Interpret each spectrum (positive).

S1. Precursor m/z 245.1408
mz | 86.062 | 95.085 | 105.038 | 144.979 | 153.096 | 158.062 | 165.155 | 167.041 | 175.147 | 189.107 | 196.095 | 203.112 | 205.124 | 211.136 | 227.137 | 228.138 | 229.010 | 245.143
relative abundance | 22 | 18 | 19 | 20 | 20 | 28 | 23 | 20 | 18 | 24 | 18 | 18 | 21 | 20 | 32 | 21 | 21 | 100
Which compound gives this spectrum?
Tentative composition C12H21O5+. Possibly formed in the source. Much of the strong signal is not assigned to this ion. Retention 4.3 min.

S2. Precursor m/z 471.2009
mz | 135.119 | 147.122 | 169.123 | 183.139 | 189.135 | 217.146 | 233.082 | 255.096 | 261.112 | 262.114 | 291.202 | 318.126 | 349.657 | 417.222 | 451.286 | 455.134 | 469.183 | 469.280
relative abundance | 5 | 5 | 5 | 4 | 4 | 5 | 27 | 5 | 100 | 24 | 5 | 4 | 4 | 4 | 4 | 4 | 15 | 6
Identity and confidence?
Ion C24H32NaO8+, likely [M+Na]+ of C24H32O8; structure open. A better scan would help confirm this. Retention 4.1 min.
Assigned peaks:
- 135.119 = C10H15+
- 217.146 = C11H21O4+

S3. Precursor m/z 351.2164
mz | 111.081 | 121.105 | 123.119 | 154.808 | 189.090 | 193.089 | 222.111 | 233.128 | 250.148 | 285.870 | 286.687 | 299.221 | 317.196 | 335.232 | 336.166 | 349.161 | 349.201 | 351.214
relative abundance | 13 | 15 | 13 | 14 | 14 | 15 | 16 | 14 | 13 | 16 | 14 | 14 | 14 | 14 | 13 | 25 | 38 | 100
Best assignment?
Tentative composition C18H32NaO5+. Another ion of the same compound would help confirm this. Retention 4.4 min.

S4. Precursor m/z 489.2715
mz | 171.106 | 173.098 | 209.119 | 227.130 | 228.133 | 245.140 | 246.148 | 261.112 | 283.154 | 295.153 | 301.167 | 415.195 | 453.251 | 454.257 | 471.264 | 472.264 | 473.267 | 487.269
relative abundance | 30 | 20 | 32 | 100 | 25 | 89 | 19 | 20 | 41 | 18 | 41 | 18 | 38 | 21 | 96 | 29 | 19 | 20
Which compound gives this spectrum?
Tentative composition C24H41O10+. A better scan would help confirm this. Retention 4.4 min.
Assigned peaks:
- 173.098 = C12H13O+
- 209.119 = C12H17O3+
- 227.130 = C12H19O4+
- 245.140 = C12H21O5+
- 261.112 = C15H17O4+
- 283.154 = C15H23O5+
- 301.167 = C15H25O6+
- 453.251 = C24H37O8+ (loss of 2 H2O)
- 471.264 = C24H39O9+ (loss of H2O)

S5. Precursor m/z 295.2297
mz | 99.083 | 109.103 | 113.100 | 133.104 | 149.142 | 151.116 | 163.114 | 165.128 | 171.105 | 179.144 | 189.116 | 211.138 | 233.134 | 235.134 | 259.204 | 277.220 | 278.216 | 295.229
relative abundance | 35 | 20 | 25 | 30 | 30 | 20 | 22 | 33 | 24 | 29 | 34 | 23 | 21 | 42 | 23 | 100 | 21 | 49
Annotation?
The ion is C18H31O3+. Much of the strong signal is not assigned to this ion. Retention 4.2 min.

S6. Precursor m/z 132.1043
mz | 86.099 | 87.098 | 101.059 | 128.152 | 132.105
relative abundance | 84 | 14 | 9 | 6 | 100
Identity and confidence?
The ion is C6H14NO2+. A better scan would help confirm this. Retention 4.4 min.

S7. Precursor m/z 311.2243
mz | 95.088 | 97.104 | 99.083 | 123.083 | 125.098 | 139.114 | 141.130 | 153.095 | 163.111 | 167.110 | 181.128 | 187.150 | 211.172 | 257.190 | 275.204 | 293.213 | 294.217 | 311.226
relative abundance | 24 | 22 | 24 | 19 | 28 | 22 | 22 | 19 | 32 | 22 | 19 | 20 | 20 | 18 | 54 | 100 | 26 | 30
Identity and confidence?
The ion is C18H31O4+. Retention 4.4 min.

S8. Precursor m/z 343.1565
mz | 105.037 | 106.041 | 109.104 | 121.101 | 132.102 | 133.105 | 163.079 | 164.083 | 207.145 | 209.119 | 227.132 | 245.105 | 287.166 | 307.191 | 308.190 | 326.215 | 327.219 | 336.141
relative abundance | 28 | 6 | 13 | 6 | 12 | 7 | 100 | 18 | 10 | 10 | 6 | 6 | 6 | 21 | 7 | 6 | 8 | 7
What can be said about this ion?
The ion is C20H23O5+. Much of the strong signal is not assigned to this ion. Retention 4.3 min.

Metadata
Organism or sample type: Homo sapiens
MS platform: maXis
Preparation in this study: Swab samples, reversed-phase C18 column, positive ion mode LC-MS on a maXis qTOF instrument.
Sample: method: C18 column, positive mode, maXis; material: skin swab, navel
Data set: Surferbiome Morocco
Repository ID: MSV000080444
